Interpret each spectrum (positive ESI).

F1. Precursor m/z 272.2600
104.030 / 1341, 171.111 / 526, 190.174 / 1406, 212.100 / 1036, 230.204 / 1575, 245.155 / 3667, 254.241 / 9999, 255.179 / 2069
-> Ion formula C16H34NO2+; adduct and structure open. Some main peaks are unassigned, so the spectrum may be mixed. Elutes at 4.8 min.

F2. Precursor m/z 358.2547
191.109 / 136, 200.145 / 215 <C14H18N+>, 276.176 / 173 <C20H22N+ (C6H10 lost)>, 358.255 / 9999 <C26H32N+ (precursor)>
-> C26H32N+; most likely C26H31N as [M+H]+. No structure assigned. Confidence 0.74. Elutes at 4.4 min.

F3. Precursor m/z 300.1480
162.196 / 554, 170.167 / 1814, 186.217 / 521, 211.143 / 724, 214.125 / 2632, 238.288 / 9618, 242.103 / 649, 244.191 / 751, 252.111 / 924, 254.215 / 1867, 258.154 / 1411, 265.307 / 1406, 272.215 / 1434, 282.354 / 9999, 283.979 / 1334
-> Ion formula probably C14H23ClN3O2+. This scan alone may not settle the call. Some main peaks are unassigned, so the spectrum may be mixed. Elutes at 4.3 min.

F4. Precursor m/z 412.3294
96.040 / 444, 113.133 / 552 <C8H17+>, 116.108 / 426, 117.974 / 488, 129.106 / 473, 133.087 / 9999 <C6H13O3+>, 143.824 / 455, 157.160 / 889 <C10H21O+>, 177.114 / 2942 <C8H17O4+>, 201.185 / 1975, 205.181 / 523 <C11H25O3+>, 206.108 / 493, 214.025 / 501, 239.150 / 517 <C10H23O6+>, 283.176 / 2400 <C12H27O7+>, 308.685 / 490, 322.088 / 504, 395.304 / 1291
-> Tentatively CCCCCCCCOCCOCCOCCOCCOCCOCCO (C20H42O7, [M+NH4]+). Class: Organooxygen compounds. Confidence 0.53. Elutes at 4.7 min.
Structure candidates for C20H42O7 [M+NH4]+, most likely first: CCCCCCCCOCCOCCOCCOCCOCCOCCO, p=53% | other, p=47%

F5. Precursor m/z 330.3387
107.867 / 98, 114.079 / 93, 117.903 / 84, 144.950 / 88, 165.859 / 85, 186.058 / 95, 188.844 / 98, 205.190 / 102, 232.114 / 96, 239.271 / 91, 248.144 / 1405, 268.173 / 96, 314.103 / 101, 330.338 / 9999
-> Ion formula probably C20H44NO2+. This scan alone may not settle the call. Elutes at 3.4 min.

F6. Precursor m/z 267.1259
101.060 / 1065 <C5H9O2+>, 107.050 / 6943 <C7H7O+>, 159.081 / 529 <C11H11O+>, 161.082 / 479 <C7H13O4+>, 267.124 / 9999 <C14H19O5+ (precursor)>
-> Ion formula probably C14H19O5+. Confidence 0.67. Elutes at 4.3 min.

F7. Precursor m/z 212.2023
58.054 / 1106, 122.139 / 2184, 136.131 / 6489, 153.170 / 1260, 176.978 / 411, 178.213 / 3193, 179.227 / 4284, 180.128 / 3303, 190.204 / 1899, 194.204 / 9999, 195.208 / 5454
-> Ion formula probably C13H26NO+. This scan alone may not settle the call. Some main peaks are unassigned, so the spectrum may be mixed. Elutes at 4.0 min.

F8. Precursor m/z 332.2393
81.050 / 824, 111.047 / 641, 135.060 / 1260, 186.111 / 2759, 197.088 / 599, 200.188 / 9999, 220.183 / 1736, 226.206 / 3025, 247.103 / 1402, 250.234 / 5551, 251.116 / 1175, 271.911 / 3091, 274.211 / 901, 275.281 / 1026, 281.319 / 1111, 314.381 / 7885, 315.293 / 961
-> Ion formula probably C24H30N+. This scan alone may not settle the call. Some main peaks are unassigned, so the spectrum may be mixed. Elutes at 3.9 min.

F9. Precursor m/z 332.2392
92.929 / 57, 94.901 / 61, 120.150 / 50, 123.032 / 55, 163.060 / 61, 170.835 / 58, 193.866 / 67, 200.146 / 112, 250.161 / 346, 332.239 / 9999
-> Ion formula probably C24H30N+. This scan alone may not settle the call. Elutes at 4.2 min.

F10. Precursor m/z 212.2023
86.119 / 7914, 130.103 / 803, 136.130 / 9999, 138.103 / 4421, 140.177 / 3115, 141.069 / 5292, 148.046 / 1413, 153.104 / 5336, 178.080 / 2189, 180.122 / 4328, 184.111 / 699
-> Ion formula C13H26NO+; adduct and structure open. This scan alone may not settle the call. Some main peaks are unassigned, so the spectrum may be mixed. Elutes at 3.8 min.

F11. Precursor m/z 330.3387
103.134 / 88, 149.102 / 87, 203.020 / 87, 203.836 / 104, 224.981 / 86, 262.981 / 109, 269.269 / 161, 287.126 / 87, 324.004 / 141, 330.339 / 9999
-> Ion formula probably C20H44NO2+. Elutes at 4.1 min.

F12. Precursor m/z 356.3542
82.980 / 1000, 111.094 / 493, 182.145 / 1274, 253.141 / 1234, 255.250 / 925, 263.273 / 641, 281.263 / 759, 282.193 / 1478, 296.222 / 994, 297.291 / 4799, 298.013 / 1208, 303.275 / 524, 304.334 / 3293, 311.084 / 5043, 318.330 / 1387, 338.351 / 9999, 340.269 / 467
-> Ion formula probably C22H46NO2+. Some main peaks are unassigned, so the spectrum may be mixed. Elutes at 4.6 min.

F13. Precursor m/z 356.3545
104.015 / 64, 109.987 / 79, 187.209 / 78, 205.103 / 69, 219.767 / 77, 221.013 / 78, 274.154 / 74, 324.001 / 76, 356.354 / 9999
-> Ion formula probably C22H46NO2+. Elutes at 3.9 min.

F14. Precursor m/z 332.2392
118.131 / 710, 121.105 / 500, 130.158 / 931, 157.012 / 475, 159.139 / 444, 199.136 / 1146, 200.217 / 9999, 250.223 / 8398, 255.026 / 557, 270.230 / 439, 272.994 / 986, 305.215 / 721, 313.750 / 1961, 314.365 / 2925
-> Ion formula probably C24H30N+. This scan alone may not settle the call. Some main peaks are unassigned, so the spectrum may be mixed. Elutes at 4.1 min.

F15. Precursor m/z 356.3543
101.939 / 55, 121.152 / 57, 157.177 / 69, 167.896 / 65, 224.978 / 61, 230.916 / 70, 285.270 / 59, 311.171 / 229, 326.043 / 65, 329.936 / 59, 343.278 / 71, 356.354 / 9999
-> Ion formula probably C22H46NO2+. Elutes at 4.1 min.

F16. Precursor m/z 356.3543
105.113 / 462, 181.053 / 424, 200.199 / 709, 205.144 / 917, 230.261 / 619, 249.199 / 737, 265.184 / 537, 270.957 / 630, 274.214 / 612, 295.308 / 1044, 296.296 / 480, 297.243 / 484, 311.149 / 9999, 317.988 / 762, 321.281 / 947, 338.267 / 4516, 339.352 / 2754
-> Ion formula probably C22H46NO2+. Some main peaks are unassigned, so the spectrum may be mixed. Elutes at 4.1 min.

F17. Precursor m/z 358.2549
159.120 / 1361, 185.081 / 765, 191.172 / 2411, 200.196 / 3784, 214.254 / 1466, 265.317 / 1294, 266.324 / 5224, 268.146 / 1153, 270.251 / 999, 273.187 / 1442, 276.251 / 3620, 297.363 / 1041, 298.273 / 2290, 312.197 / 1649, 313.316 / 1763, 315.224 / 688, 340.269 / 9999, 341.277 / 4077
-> Ion formula probably C26H32N+. This scan alone may not settle the call. Some main peaks are unassigned, so the spectrum may be mixed. Elutes at 4.5 min.

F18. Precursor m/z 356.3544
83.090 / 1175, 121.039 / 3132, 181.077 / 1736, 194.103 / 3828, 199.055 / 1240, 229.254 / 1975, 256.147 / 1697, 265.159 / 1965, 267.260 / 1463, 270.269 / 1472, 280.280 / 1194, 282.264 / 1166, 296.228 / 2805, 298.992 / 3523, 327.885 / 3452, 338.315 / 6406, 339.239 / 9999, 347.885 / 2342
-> Ion formula probably C22H46NO2+. Some main peaks are unassigned, so the spectrum may be mixed. Elutes at 3.7 min.

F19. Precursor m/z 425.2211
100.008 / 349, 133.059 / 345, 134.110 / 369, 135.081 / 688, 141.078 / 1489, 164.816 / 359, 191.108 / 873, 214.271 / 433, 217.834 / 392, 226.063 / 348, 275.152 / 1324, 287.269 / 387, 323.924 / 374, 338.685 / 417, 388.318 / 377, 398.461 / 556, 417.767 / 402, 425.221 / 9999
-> Ion formula probably C23H29N4O4+. This scan alone may not settle the call. Elutes at 3.2 min.

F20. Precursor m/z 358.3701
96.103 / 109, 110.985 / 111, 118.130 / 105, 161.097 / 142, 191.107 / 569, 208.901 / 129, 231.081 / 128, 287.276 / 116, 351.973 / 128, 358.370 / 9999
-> Ion formula probably C22H48NO2+. Elutes at 4.0 min.

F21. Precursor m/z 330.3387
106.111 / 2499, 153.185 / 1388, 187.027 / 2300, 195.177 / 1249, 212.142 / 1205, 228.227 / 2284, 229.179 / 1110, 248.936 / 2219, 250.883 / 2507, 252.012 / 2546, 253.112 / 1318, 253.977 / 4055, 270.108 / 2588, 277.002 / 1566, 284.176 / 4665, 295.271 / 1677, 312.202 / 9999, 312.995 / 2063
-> Ion formula probably C20H44NO2+. Some main peaks are unassigned, so the spectrum may be mixed. Elutes at 4.1 min.

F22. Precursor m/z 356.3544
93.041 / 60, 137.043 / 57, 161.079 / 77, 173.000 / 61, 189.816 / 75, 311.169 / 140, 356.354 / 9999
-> Ion formula probably C22H46NO2+. Elutes at 4.2 min.

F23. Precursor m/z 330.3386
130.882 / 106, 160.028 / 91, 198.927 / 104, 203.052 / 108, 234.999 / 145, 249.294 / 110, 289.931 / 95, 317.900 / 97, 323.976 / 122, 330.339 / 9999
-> Ion formula probably C20H44NO2+. Elutes at 3.9 min.

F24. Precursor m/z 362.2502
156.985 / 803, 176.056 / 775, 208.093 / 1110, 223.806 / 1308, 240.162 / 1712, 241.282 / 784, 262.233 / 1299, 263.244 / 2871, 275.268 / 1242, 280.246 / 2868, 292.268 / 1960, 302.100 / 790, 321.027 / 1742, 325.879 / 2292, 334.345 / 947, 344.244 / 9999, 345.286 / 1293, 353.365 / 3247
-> Ion formula probably C25H32NO+. Some main peaks are unassigned, so the spectrum may be mixed. Elutes at 3.2 min.

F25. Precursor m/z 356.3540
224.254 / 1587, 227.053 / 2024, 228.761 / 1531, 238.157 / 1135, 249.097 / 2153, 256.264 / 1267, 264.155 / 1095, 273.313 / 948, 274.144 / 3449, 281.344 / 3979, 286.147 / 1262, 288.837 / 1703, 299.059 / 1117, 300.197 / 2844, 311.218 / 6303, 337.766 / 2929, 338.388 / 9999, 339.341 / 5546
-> Ion formula probably C22H46NO2+. Some main peaks are unassigned, so the spectrum may be mixed. Elutes at 4.4 min.

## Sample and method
Source: Homo sapiens
Acquired on: LTQ Orbitrap Velos
Preparation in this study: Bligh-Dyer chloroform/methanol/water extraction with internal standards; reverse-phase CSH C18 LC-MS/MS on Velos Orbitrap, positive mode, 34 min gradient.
This injection: time: 48 h; strain: HEK293T; treatment: viral protein NSP2 plasmid; material: cells
Project: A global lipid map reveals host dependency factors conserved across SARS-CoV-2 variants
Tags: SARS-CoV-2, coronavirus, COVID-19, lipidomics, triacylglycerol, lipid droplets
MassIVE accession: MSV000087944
